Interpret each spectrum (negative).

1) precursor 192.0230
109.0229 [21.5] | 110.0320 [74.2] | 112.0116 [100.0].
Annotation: Ion formula C6H7O7-; adduct and structure open. The selected precursor is its M+1 isotope peak. The spectrum may be mixed. Eluted at 39 s. CE 30.

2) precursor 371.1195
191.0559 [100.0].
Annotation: Losses from the precursor: C6H12O6 to 191.0559. Tentative formulas, best first: C14H19N4O8- 0.08. Eluted at 35 s. CE 30.

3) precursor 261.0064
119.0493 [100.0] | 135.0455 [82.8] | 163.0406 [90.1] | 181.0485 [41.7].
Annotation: Ion formula probably C9H9O7S-. This scan alone may not settle the call. Confidence 0.77. Eluted at 71 s. CE 30.
Ranked candidates for C9H10O7S [M-H]-: Dihydro caffeic acid 3-O-sulfate, O=C(O)CCc1ccc(O)c(OS(=O)(=O)O)c1 (0.09); Tichocarpol A, O=C(O)C(Cc1ccc(O)cc1)OS(=O)(=O)O (0.03); other (0.88)
Fragment ions: 119.0493 C8H7O- (CH2O6S lost); 135.0455 C8H7O2- (CH2O5S lost); 163.0406 C9H7O3- (H2O4S lost)

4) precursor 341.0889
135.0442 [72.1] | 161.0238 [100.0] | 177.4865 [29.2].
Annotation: Likely formula C15H18O9 ([M-H]-, ion C15H17O9-). Confidence 0.86. The spectrum may be mixed. Eluted at 61 s. CE 30.
Ranked candidates for C15H18O9 [M-H]-: Caffeic acid hexoside, O=C(C=Cc1ccc(O)c(O)c1)OC1OC(CO)C(O)C(O)C1O (0.11); O=CC(OC(=O)C=Cc1ccc(O)c(O)c1)C(O)C(O)C(O)CO (0.04); other (0.85)
Fragment ions: 135.0442 C8H7O2-; 161.0238 C9H5O3- (C6H12O6 lost)

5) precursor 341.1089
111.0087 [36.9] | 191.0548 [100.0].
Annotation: Ion formula probably C12H21O11-. Confidence 0.78. Eluted at 46 s. CE 30.
Fragment ions: 111.0087 C5H3O3-; 191.0548 C7H11O6- (C5H10O5 lost)

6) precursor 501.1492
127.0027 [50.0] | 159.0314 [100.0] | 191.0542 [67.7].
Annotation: Ion formula probably C18H29O16-. This scan alone may not settle the call. Eluted at 51 s. CE 30.

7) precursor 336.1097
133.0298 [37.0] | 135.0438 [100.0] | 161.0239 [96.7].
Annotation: Ion formula C16H18NO7-; adduct and structure open. Confidence 0.95. Eluted at 67 s. CE 30.
Fragment ions: 133.0298 C8H5O2-; 161.0239 C9H5O3- (C7H13NO4 lost)

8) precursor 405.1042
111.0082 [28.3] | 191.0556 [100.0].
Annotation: Ion formula probably C14H22NaO12-. Another ion of the same compound would help confirm this. Confidence 0.76. Eluted at 54 s. CE 30.
Fragment ions: 111.0082 C5H3O3-; 191.0556 C7H11O6-

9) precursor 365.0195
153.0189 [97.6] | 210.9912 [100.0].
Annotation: Ion formula C12H13O11S-; adduct and structure open. Confidence 0.92. Eluted at 61 s. CE 30.
Fragment ions: 153.0189 C7H5O4-; 210.9912 C5H7O7S- (C7H6O4 lost)

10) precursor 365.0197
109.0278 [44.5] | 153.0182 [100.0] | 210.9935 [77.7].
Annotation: Ion formula C12H13O11S-; adduct and structure open. This scan alone may not settle the call. Eluted at 72 s. CE 30.

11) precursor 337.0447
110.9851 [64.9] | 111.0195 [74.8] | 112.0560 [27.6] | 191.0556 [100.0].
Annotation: Ion formula C10H14N2O9P-; adduct and structure open. This scan alone may not settle the call. Confidence 0.91. Eluted at 50 s. CE 30.
Ranked candidates for C10H15N2O9P [M-H]-: COP(=O)(O)OCC1OC(n2ccc(=O)[nH]c2=O)C(O)C1O (0.10); COC1C(O)C(COP(=O)(O)O)OC1n1ccc(=O)[nH]c1=O (0.04); CC1(OCP(=O)(O)O)OC(n2ccc(=O)[nH]c2=O)C(O)C1O (0.03); COP(=O)(O)OC1C(CO)OC(n2ccc(=O)[nH]c2=O)C1O (0.03); other (0.80)
Fragment ions: 110.9851 CH4O4P-; 111.0195 C4H3N2O2-; 191.0556 C7H11O6- (C3H3N2O3P lost)

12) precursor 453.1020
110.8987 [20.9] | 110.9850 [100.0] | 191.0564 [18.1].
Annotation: Ion formula probably C13H26O15P-. Confidence 0.54. Eluted at 38 s. CE 30.
Fragment ions: 110.9850 CH4O4P-; 191.0564 C7H11O6-

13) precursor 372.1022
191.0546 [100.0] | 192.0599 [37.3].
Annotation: Ion formula C16H19O10-; adduct and structure open. The selected precursor is its M+1 isotope peak. Eluted at 57 s. CE 30.

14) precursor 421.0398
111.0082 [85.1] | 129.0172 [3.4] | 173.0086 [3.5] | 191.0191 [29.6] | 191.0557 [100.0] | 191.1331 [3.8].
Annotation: Fragments with one fitting formula: 111.0082 C5H3O3-. Tentative formulas, best first: C22H13O7S- 0.10. The spectrum may be mixed. Eluted at 40 s. CE 30.

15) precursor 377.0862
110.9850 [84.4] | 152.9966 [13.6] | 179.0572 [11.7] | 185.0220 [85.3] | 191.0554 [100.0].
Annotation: Ion formula probably C11H22O12P-. This scan alone may not settle the call. Confidence 0.70. Eluted at 45 s. CE 30.
Fragment ions: 110.9850 CH4O4P-; 185.0220 C4H10O6P- (C7H12O6 lost); 191.0554 C7H11O6- (C4H11O6P lost)

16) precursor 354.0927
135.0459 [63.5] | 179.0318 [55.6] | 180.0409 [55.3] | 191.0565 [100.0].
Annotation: Ion formula probably C16H17O9-. The selected precursor is its M+1 isotope peak. Eluted at 74 s. CE 30.

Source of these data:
Organism: Ipomoea batatas
Mass spectrometer: Shimadzu LCMS-9030
Study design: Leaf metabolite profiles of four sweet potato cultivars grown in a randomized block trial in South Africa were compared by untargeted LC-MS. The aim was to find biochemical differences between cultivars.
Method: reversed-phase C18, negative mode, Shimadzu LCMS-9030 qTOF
Extract: 80% methanol
Material: leaves
Strain: Jane
Run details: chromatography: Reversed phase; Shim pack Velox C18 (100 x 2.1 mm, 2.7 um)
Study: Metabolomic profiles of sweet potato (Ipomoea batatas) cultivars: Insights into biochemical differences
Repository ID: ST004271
